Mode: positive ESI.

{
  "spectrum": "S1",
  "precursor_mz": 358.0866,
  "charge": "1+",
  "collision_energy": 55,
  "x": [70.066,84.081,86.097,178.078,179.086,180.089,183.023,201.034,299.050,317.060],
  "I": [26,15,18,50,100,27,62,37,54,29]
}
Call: Small ions: 86.097 C5H12N+, 84.081 C5H10N+, 70.066 C4H8N+. No confident formula. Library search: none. RT 5.9 min.

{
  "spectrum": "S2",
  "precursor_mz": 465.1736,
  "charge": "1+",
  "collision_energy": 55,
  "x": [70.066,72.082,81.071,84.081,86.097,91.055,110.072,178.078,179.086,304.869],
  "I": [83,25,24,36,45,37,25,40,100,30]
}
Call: Small ions: 110.072 C5H8N3+, 91.055 C7H7+, 86.097 C5H12N+, 84.081 C5H10N+, 81.071 C6H9+, 72.082 C4H10N+, 70.066 C4H8N+. No confident formula. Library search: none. RT 5.4 min.

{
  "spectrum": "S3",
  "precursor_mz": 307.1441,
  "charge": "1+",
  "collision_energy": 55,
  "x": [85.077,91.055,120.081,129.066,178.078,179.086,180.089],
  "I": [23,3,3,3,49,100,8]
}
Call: Ion C19H19N2O2+, likely [M+H]+ of C19H18N2O2; structure open. Confidence 0.71. RT 5.8 min.
Fragment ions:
179.086: C14H11+ (loss of C5H8N2O2)
178.078: C14H10+•
85.077: C4H9N2+
Candidates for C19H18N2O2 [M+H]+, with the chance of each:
9H-fluoren-9-ylmethyl N-(2-cyanoethyl)-N-methylcarbamate, CN(CCC#N)C(=O)OCC1c2ccccc2-c2ccccc21, p=0.11
N#CCCCNC(=O)OCC1c2ccccc2-c2ccccc21 (in silico), p=0.04
other, p=0.85

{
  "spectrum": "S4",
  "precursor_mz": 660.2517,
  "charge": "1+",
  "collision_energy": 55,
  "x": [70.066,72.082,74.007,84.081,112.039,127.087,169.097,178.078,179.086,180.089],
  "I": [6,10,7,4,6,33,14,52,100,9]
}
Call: Tentative formulas, best first: C29H36F2N9O5S+ (91% of fragment height). If right, neutral C29H35F2N9O5S, [M+H]+. If C29H36F2N9O5S+: peaks explained: 178.078 C9H9FN3+, 169.097 C8H13N2O2+, 127.087 C6H11N2O+, 112.039 C5H6NO2+, 84.081 C5H10N+, 74.007 C2H4NS+, 72.082 C4H10N+, 70.066 C4H8N+. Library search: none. RT 5.8 min.

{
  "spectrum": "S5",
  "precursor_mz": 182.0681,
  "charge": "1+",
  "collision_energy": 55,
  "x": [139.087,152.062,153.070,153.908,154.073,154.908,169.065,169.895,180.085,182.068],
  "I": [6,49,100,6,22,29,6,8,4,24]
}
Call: Tentatively Fluorenone, O=C1c2ccccc2-c2ccccc21 (C13H8O, [M+H]+). What was isolated is the M+1 isotope of that ion. Confidence 0.60. RT 5.5 min.

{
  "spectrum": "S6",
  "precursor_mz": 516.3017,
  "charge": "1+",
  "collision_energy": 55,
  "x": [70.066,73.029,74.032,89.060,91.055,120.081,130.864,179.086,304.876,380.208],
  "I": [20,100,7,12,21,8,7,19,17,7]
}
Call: Small ions: 120.081 C8H10N+, 91.055 C7H7+, 89.060 C4H9O2+, 73.029 C3H5O2+, 70.066 C4H8N+. No confident formula. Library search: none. RT 5.5 min.

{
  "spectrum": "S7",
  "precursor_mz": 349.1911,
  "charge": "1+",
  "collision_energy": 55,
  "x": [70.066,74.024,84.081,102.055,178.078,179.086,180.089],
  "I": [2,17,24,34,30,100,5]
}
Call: Best ion formula, uncertain: C22H25N2O2+. Another ion of the same compound would help confirm this. Confidence 0.76. RT 5.8 min.
Fragment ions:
179.086: C14H11+ (loss of C8H14N2O2)
178.078: C14H10+•
102.055: C4H8NO2+
84.081: C5H10N+
74.024: C2H4NO2+

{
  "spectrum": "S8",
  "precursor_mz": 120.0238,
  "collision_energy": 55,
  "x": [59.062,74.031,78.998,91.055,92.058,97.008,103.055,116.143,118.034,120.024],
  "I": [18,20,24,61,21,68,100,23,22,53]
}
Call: No confident formula. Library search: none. RT 5.4 min.

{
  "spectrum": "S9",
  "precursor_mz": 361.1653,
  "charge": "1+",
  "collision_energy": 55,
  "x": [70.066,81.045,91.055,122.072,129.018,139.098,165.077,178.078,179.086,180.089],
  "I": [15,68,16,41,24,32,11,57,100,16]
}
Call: Small ions: 165.077 C7H9N4O+, 122.072 C6H8N3+, 91.055 C7H7+, 81.045 C4H5N2+. No confident formula. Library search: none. RT 5.5 min.

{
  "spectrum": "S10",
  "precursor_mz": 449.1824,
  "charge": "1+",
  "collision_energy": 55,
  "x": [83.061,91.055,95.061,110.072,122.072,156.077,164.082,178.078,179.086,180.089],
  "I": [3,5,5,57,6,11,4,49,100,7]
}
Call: Tentatively O=C(CCNC(=O)OCC1c2ccccc2-c2ccccc21)NC(Cc1cnc[nH]1)C(=O)O (C24H24N4O5, [M+H]+). Class: Peptidomimetics. Confidence 0.52. RT 5.6 min.
Fragment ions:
179.086: C14H11+
178.078: C14H10+•
164.082: C8H10N3O+
156.077: C6H10N3O2+
122.072: C6H8N3+
110.072: C5H8N3+
95.061: C5H7N2+
91.055: C7H7+
Candidates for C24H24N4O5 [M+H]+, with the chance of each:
O=C(CCNC(=O)OCC1c2ccccc2-c2ccccc21)NC(Cc1cnc[nH]1)C(=O)O, p=0.52
other, p=0.48

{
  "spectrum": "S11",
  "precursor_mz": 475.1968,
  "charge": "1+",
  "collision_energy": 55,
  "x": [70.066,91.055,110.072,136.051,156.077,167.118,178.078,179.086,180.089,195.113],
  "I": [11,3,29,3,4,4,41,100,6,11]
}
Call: Best ion formula, uncertain: C26H27N4O5+. Confidence 0.59. RT 5.8 min.
Fragment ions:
195.113: C10H15N2O2+
179.086: C14H11+
178.078: C14H10+•
110.072: C5H8N3+
70.066: C4H8N+

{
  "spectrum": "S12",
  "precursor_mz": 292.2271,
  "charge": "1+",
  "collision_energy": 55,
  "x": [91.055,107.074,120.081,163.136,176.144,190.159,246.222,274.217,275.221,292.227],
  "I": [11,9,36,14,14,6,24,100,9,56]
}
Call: Ion C18H30NO2+, likely [M+H]+ of C18H29NO2; structure open. RT 5.6 min.

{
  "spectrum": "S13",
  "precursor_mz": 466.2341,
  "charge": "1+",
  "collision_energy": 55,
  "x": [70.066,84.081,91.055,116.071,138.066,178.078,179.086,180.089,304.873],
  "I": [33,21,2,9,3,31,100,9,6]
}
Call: Ion C26H32N3O5+, likely [M+H]+ of C26H31N3O5; structure open. Class: Fluorenes. Confidence 0.83. RT 5.8 min.
Fragment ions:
179.086: C14H11+
178.078: C14H10+•
116.071: C5H10NO2+
84.081: C5H10N+
70.066: C4H8N+
Candidates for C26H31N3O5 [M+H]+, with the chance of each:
NCCCCC(NC(=O)OCC1c2ccccc2-c2ccccc21)C(=O)N1CCCC1C(=O)O (in silico), p=0.13
other, p=0.87

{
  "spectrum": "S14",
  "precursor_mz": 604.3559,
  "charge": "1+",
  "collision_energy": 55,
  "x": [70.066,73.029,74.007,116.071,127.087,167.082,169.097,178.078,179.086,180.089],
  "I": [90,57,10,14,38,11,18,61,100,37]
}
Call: Small ions: 169.097 C8H13N2O2+, 167.082 C8H11N2O2+, 127.087 C6H11N2O+, 116.071 C5H10NO2+, 73.029 C3H5O2+, 70.066 C4H8N+. No confident formula. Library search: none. RT 5.7 min.

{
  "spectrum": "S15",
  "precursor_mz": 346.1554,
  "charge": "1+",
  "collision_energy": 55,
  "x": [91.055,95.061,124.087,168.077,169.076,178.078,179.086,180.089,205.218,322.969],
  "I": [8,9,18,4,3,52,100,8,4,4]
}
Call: Ion C21H20N3O2+, likely [M+H]+ of C21H19N3O2; structure open. Confidence 0.83. RT 5.5 min.
Fragment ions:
179.086: C14H11+ (loss of C7H9N3O2)
178.078: C14H10+•
168.077: C7H10N3O2+ (loss of C14H10)
124.087: C6H10N3+
95.061: C5H7N2+
91.055: C7H7+
Candidates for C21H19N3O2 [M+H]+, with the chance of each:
C=Nc1cc(NC(=O)OCC2c3ccccc3-c3ccccc32)n(C)c1, p=0.05
O=C(OCC1c2ccccc2-c2ccccc21)N1CCc2[nH]ncc2C1 (in silico), p=0.04
O=C(NCC=Cc1cn[nH]c1)OCC1c2ccccc2-c2ccccc21, p=0.03
other, p=0.88

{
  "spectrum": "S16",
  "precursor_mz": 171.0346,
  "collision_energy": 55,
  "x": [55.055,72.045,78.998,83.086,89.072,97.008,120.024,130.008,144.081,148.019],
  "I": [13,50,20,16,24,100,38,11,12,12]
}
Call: No confident formula. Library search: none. RT 5.3 min.

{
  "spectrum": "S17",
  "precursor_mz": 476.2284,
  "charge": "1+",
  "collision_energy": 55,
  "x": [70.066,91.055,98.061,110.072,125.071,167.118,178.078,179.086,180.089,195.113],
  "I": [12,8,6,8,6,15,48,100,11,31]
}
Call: Best ion formula, uncertain: C26H30N5O4+. Confidence 0.51. RT 5.7 min.
Fragment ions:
195.113: C10H15N2O2+
179.086: C14H11+
178.078: C14H10+•
167.118: C9H15N2O+
125.071: C6H9N2O+
110.072: C5H8N3+
98.061: C5H8NO+
91.055: C7H7+
70.066: C4H8N+

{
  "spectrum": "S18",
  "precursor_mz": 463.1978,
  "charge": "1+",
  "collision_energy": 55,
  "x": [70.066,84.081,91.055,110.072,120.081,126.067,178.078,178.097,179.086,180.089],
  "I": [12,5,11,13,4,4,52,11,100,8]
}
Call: Small ions: 110.072 C5H8N3+, 91.055 C7H7+, 84.081 C5H10N+. No confident formula. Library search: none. RT 5.8 min.

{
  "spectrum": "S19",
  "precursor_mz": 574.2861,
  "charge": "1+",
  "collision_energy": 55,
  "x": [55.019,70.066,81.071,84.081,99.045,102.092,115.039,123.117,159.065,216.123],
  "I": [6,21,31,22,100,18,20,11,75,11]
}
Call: Best ion formula, uncertain: C27H44NO12+. A better scan would help confirm this. Confidence 0.86. RT 5.3 min.
Fragment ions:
216.123: C10H18NO4+
159.065: C7H11O4+
123.117: C9H15+
115.039: C5H7O3+
99.045: C5H7O2+
81.071: C6H9+
55.019: C3H3O+

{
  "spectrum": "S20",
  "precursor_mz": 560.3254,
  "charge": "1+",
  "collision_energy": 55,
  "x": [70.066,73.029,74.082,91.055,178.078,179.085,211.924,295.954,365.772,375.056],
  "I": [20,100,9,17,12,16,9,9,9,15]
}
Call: Small ions: 91.055 C7H7+, 73.029 C3H5O2+, 70.066 C4H8N+. No confident formula. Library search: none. RT 5.6 min.

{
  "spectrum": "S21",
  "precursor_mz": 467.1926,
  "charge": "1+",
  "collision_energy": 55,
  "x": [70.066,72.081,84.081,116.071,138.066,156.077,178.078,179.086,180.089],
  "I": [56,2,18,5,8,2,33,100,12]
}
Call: Small ions: 116.071 C5H10NO2+, 84.081 C5H10N+, 70.066 C4H8N+. No confident formula. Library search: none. RT 5.9 min.

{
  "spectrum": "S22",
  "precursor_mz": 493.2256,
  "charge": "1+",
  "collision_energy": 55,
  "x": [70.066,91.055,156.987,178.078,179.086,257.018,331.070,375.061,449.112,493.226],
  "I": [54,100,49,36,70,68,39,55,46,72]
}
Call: Small ions: 91.055 C7H7+, 70.066 C4H8N+. No confident formula. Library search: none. RT 5.5 min.

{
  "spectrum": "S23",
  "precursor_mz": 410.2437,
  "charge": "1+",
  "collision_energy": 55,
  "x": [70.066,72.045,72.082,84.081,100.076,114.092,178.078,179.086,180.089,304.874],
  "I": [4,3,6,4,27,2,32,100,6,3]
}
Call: Best ion formula, uncertain: C24H32N3O3+. Class: Fluorenes. Confidence 0.63. RT 5.7 min.
Fragment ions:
179.086: C14H11+
178.078: C14H10+•
100.076: C5H10NO+
84.081: C5H10N+
72.082: C4H10N+
70.066: C4H8N+

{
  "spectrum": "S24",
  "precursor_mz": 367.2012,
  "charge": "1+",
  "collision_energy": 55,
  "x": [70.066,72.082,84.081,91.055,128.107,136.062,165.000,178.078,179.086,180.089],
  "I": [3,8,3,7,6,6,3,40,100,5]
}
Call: Ion C22H27N2O3+, likely [M+H]+ of C22H26N2O3; structure open. Class: Fluorenes. Confidence 0.84. RT 5.7 min.
Fragment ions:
179.086: C14H11+ (loss of C8H16N2O3)
178.078: C14H10+•
128.107: C7H14NO+
91.055: C7H7+
72.082: C4H10N+
Candidates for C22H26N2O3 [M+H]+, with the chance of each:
CCC(=O)NCCCCNC(=O)OCC1c2ccccc2-c2ccccc21 (in silico), p=0.20
other, p=0.80

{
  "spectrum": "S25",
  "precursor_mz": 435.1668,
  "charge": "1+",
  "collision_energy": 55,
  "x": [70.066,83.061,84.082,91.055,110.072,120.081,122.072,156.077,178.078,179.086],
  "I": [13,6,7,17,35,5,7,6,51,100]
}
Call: Best ion formula, uncertain: C23H23N4O5+. Confidence 0.51. RT 5.5 min.
Fragment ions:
179.086: C14H11+
178.078: C14H10+•
156.077: C6H10N3O2+
122.072: C6H8N3+
120.081: C8H10N+
110.072: C5H8N3+
91.055: C7H7+
84.082: C5H10N+
83.061: C4H7N2+
70.066: C4H8N+
Candidates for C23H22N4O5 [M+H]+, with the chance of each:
O=C(CNC(=O)OCC1c2ccccc2-c2ccccc21)NC(Cc1cnc[nH]1)C(=O)O, p=0.11
other, p=0.89

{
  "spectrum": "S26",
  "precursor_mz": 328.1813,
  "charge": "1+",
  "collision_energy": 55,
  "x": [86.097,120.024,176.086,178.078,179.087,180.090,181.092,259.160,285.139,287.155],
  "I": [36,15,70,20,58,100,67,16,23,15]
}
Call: Small ions: 86.097 C5H12N+. No confident formula. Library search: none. RT 5.8 min.

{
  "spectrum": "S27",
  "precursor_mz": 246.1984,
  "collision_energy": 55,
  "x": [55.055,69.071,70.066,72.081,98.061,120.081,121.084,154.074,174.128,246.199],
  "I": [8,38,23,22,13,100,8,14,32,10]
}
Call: Small ions: 120.081 C8H10N+, 72.081 C4H10N+, 70.066 C4H8N+, 69.071 C5H9+. No confident formula. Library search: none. RT 5.4 min.

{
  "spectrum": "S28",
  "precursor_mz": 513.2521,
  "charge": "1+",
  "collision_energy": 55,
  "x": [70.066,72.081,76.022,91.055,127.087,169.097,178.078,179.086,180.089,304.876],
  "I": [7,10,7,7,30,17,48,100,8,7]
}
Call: Small ions: 127.087 C6H11N2O+, 91.055 C7H7+, 72.081 C4H10N+, 70.066 C4H8N+. No confident formula. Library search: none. RT 5.8 min.

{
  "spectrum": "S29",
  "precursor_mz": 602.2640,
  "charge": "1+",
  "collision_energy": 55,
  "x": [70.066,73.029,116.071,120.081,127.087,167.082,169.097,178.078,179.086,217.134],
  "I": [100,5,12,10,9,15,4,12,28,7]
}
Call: Best ion formula, uncertain: C29H40N5O7S+. This spectrum alone may not be enough to confirm it. Confidence 0.75. RT 5.7 min.
Fragment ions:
217.134: C13H17N2O+
167.082: C8H11N2O2+
127.087: C6H11N2O+
120.081: C8H10N+
116.071: C5H10NO2+
73.029: C3H5O2+
70.066: C4H8N+
Candidates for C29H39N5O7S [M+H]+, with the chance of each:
CSCCC(NC(=O)C1CCC(=O)N1)C(=O)N1CCCC1C(=O)NC(Cc1ccccc1)C(=O)N1CCCC1C(=O)O (in silico), p=0.13
other, p=0.87

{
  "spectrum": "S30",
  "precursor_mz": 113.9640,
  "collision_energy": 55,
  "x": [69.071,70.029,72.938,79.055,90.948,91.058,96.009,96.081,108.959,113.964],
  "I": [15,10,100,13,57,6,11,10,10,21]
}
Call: Likely iron adduct ion: FeC2H4NO+. Confidence 0.97. The spectrum may be mixed. RT 5.5 min.

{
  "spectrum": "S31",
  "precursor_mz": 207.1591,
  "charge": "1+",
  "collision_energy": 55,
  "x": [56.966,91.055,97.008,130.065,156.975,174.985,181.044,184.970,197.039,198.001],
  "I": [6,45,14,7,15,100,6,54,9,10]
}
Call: Best ion formula, uncertain: C10H23O4+. This spectrum alone may not be enough to confirm it. Much of the strong signal is not assigned to this ion. The spectrum may be mixed. RT 5.7 min.

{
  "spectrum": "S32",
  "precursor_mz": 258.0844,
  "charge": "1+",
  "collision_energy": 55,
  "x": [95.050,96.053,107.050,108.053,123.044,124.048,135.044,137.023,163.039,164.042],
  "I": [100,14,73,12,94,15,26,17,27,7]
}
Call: [M+H]+ of C15H12O4, probably Dihydrodaidzein, O=C1c2ccc(O)cc2OCC1c1ccc(O)cc1. What was isolated is the M+1 isotope of that ion. Confidence 0.78. RT 5.9 min.

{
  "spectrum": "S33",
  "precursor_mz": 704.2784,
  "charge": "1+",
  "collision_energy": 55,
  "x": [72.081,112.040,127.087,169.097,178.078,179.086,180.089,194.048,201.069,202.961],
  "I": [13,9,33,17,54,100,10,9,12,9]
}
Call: Small ions: 127.087 C6H11N2O+, 112.040 C5H6NO2+, 72.081 C4H10N+. No confident formula. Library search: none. RT 5.9 min.

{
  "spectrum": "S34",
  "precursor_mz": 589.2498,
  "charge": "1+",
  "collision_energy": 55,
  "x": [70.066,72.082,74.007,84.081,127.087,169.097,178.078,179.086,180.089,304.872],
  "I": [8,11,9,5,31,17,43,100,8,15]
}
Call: Small ions: 127.087 C6H11N2O+, 84.081 C5H10N+, 70.066 C4H8N+. No confident formula. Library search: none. RT 5.8 min.

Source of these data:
Species: Bacteroides fragilis
Instrument: Thermo Q-Exactive HF
Study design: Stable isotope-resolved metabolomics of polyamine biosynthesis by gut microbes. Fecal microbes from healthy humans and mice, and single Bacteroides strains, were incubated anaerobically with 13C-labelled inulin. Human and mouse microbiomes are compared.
Material: microbial cells
Time: 24 h
Strain: ATCC 25285
Treatment: 13C-labelled inulin tracer
Method: Fmoc-derivatization-LC-HRMS
Dataset: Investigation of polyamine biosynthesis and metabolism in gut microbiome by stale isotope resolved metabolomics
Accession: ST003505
